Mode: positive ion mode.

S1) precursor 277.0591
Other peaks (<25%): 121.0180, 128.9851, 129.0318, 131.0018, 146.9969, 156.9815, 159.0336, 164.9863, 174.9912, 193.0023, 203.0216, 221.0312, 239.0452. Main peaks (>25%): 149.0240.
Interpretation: Formula: undetermined. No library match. Eluted at 7.0 min.

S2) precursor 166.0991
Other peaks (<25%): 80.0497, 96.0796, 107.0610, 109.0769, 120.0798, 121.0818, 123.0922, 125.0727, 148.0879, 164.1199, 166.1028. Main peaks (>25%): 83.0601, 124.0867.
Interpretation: Ion C8H12N3O+, likely [M+H]+ of C8H11N3O; structure open. (p = 0.86). Eluted at 12.0 min.
Peaks: 80.0497: C5H6N+ (C3H6N2O lost) | 83.0601: C4H7N2+ (C4H5NO lost) | 107.0610: C6H7N2+ (C2H5NO lost) | 109.0769: C6H9N2+ (C2H3NO lost) | 123.0922: C7H11N2+ (HNCO lost) | 124.0867: C6H10N3+ (C2H2O lost) | 148.0879: C8H10N3+ (H2O lost)

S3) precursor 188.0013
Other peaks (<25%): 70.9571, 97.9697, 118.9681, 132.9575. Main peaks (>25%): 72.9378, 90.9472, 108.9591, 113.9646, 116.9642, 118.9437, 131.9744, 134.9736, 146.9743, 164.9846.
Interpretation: Likely inorganic or metal-containing ion. (p = 0.80). Eluted at 12.4 min.

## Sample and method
Source given for the study: food metagenome
MS platform: maXis
Run details: extract: methanol; time: day 33 of fermentation; latitude and longitude as deposited: 33.07 N, 116.59 W; material: supernatant from fermenting juice; method: C18 reverse phase, positive ESI, maXis Impact HD; strain: apple variety Fuji
Study: GFOP - Food - Plate1-26;28
